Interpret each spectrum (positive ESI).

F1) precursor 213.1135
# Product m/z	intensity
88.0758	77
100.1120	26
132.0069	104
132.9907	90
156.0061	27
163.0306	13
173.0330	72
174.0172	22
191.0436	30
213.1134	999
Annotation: Likely inorganic or metal-containing ion. A better scan would help confirm this. Estimated probability 0.78. It comes off at 246 s.

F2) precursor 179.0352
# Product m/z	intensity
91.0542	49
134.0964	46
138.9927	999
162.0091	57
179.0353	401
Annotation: Probably not a sample metabolite as such: iron adduct ion, FeC3H13N3O2+. Estimated probability 0.83. It comes off at 245 s.

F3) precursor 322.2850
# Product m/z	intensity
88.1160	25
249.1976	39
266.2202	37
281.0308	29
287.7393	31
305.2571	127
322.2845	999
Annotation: Composition C19H36N3O+; not identified further. A better scan would help confirm this. It comes off at 215 s.

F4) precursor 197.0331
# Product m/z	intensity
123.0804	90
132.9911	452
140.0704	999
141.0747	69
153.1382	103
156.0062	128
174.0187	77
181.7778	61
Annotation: Unassigned. It comes off at 248 s.

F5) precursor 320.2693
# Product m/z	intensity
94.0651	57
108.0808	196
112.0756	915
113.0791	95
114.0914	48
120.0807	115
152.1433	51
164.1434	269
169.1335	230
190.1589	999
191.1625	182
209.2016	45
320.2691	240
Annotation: Tentative formulas, best first: C19H34N3O+ (80% of fragment height). Top candidate: [M+H]+ of C19H33N3O. Under C19H34N3O+: assigned ions: 209.2016 C13H25N2+, 190.1589 C13H20N+, 169.1335 C9H17N2O+, 164.1434 C11H18N+, 152.1433 C10H18N+, 120.0807 C8H10N+, 114.0914 C6H12NO+, 112.0756 C6H10NO+, 108.0808 C7H10N+, 94.0651 C6H8N+. It comes off at 245 s.

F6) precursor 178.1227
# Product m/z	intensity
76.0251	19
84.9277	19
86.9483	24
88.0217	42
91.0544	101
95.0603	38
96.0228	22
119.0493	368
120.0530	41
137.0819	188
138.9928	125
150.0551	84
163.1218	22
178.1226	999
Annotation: Ion C11H16NO+, likely [M]+ of C11H16NO; structure open. It comes off at 242 s.

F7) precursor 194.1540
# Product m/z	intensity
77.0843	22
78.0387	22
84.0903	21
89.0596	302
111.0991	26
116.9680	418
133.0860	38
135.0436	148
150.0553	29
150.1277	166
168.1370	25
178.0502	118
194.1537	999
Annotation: By mass alone: 150.1277 C10H16N+. It comes off at 236 s.

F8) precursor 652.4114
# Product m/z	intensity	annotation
89.0598	999	C4H9O2+
133.0856	572	C6H13O3+
177.1122	215	C8H17O4+
272.3222	59
327.1567	56
340.8996	51
Annotation: [M+NH4]+ of C28H58O15, probably HO-PEG14-OH, OCCOCCOCCOCCOCCOCCOCCOCCOCCOCCOCCOCCOCCOCCO. Class: Organooxygen compounds. Estimated probability 0.84. It comes off at 241 s.
Candidates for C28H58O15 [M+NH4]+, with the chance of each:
  HO-PEG14-OH, OCCOCCOCCOCCOCCOCCOCCOCCOCCOCCOCCOCCOCCOCCO, p=84%
  not listed, p=16%

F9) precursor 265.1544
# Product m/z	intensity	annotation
120.0807	999	C8H10N+
121.0841	129
249.1958	42
265.1539	84	precursor
Annotation: Ion C14H21N2O3+, likely [M+H]+ of C14H20N2O3; structure open. Class: Carboxylic acids and derivatives. Estimated probability 0.78. It comes off at 235 s.
Candidates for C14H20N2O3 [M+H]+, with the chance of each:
  Phenylalanylvaline, CC(C)C(NC(=O)C(N)Cc1ccccc1)C(=O)O, p=30%
  not listed, p=70%

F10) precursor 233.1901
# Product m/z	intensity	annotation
94.0823	12
136.0617	69
165.9624	12
179.0654	12
217.1588	116	C15H21O+ loss of CH4
233.1897	999	precursor
Annotation: Ion C16H25O+, likely [M+H]+ of C16H24O; structure open. Estimated probability 0.77. It comes off at 213 s.
Candidates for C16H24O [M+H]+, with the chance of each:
  1-(2,6,6-Trimethyl-2-cyclohexen-1-yl)-1,6-heptadien-3-one, C=CCCC(=O)C=CC1C(C)=CCCC1(C)C, p=26%
  4-[(4-tert-butylphenyl)methyl]oxane, CC(C)(C)c1ccc(CC2CCOCC2)cc1, p=3%
  not listed, p=71%

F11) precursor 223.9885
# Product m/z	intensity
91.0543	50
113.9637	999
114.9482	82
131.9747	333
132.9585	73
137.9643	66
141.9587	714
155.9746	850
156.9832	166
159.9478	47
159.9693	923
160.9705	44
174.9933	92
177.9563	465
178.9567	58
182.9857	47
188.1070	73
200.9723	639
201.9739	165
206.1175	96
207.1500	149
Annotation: Likely inorganic or metal-containing ion. Estimated probability 0.80. It comes off at 222 s.

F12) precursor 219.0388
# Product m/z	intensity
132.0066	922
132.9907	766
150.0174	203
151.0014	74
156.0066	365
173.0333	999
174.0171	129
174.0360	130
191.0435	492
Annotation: Mass differences fit CO to 191.0435, CH3NO to 174.0171, CH2O2 to 173.0333. It comes off at 248 s.

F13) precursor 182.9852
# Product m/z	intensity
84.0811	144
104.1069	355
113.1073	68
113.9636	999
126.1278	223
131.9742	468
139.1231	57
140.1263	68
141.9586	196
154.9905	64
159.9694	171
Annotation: Likely inorganic or metal-containing ion. Estimated probability 0.80. It comes off at 218 s.

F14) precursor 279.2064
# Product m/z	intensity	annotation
95.8634	65
100.0231	58
120.0808	999	C8H10N+
121.0842	226
149.0234	330
267.3296	55
279.2066	475	precursor
Annotation: Ion formula probably C16H27N2O2+. A better scan would help confirm this. Estimated probability 0.70. It comes off at 221 s.

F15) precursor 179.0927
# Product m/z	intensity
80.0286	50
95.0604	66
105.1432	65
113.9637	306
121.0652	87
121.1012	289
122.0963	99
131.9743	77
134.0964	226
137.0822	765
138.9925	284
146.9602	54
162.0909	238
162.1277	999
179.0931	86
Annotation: Mass differences fit C2H2O to 137.0822. By mass alone: 137.0822 C6H9N4+, 134.0964 C9H12N+, 122.0963 C8H12N+, 121.1012 C9H13+, 121.0652 C8H9O+, 95.0604 C5H7N2+. It comes off at 217 s.

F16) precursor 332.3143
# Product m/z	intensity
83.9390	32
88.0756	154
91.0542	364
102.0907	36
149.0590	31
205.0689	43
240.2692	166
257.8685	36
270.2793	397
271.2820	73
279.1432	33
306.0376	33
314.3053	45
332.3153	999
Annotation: By mass alone: 91.0542 C7H7+, 88.0756 C4H10NO+. It comes off at 222 s.

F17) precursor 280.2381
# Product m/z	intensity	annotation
155.0271	36
202.8777	34
263.2123	447	C16H27N2O+ loss of NH3
264.2153	68
280.2376	999	precursor
Annotation: Ion C16H30N3O+, likely [M+H]+ of C16H29N3O; structure open. Estimated probability 0.86. It comes off at 235 s.

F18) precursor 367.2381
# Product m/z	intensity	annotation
78.9330	32
94.9598	35
101.0600	88	C5H9O2+
165.0732	32
276.1755	37	C20H22N+ loss of C3H9NO2
367.2381	999	precursor
Annotation: Likely Fumigaclavine C, C=CC(C)(C)c1[nH]c2cccc3c2c1CC1C3C(OC(C)=O)C(C)CN1C or a close isomer (C23H30N2O2, [M+H]+). A better scan would help confirm this. Estimated probability 0.78. It comes off at 217 s.
Candidates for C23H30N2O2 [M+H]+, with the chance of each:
  Fumigaclavine C, C=CC(C)(C)c1[nH]c2cccc3c2c1CC1C3C(OC(C)=O)C(C)CN1C, p=47%
  not listed, p=53%

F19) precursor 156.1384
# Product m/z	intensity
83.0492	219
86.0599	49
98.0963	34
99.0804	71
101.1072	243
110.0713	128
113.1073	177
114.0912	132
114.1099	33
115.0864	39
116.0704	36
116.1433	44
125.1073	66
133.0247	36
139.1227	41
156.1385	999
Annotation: Ion C9H18NO+, likely [M+H]+ of C9H17NO; structure open. It comes off at 225 s.

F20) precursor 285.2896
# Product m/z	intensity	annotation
240.2318	999	C15H30NO+ loss of C2H7N
241.2347	212
285.2902	541	precursor
Annotation: Ion C17H37N2O+, likely [M+H]+ of C17H36N2O; structure open. A better scan would help confirm this. Estimated probability 0.75. It comes off at 231 s.
Candidates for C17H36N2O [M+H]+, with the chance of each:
  N-[2-(dimethylamino)ethyl]tridecanamide, CCCCCCCCCCCCC(=O)NCCN(C)C, p=31%
  N-[3-(Dimethylamino)propyl]dodecanamide, CCCCCCCCCCCC(=O)NCCCN(C)C, p=14%
  N-[3-(ethylamino)propyl]dodecanamide, CCCCCCCCCCCC(=O)NCCCNCC, p=6%
  not listed, p=49%

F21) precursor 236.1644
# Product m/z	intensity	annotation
97.0648	78	C6H9O+
122.0963	599	C8H12N+
146.0605	68
162.1278	75	C11H16N+ loss of C3H6O2
172.7962	45
213.8454	50
213.9225	51
218.1538	245	C14H20NO+ loss of H2O
219.1746	336
220.1799	60
236.1646	999	precursor
Annotation: Ion C14H22NO2+, likely [M+H]+ of C14H21NO2; structure open. Estimated probability 0.72. It comes off at 229 s.

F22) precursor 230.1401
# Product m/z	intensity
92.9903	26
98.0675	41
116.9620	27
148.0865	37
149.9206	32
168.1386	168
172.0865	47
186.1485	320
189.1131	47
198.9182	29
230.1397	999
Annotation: Ion formula probably C12H16N5+. A better scan would help confirm this. It comes off at 239 s.

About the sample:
Species: Homo sapiens
Acquired on: Q Exactive
Preparation in this study: Methanol sputum extracts re-extracted with water/methanol 4:1, centrifuged; Vanquish UHPLC, Kinetex HILIC column, Q Exactive, positive mode, DDA MS/MS.
Study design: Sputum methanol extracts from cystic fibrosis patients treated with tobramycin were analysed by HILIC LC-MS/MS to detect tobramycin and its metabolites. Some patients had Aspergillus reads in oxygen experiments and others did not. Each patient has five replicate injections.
Material: sputum
Method: HILIC positive DDA Q Exactive
Aspergillus reads: present
Extract: methanol, then water/methanol 4:1
Treatment: tobramycin
Clinical group: cystic fibrosis
Study: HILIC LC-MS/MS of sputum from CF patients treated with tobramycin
